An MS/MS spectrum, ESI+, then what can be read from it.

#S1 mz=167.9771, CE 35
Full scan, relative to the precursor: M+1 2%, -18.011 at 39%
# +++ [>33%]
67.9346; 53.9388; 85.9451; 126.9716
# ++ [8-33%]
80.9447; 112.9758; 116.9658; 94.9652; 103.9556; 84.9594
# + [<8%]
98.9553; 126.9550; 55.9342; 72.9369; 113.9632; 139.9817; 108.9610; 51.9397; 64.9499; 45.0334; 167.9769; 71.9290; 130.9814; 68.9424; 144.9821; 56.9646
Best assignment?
Likely inorganic or metal-containing ion. Observed at 836 s.

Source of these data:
Species: Homo sapiens
Instrument: Thermo Orbitrap Fusion Lumos Tribrid
Method: reversed-phase positive
Time: day 28 after CAR T infusion
Clinical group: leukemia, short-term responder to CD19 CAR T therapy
Treatment: CD19 CAR T cell therapy
Material: bone marrow serum
This injection: sample source: Bone marrow serum
Title: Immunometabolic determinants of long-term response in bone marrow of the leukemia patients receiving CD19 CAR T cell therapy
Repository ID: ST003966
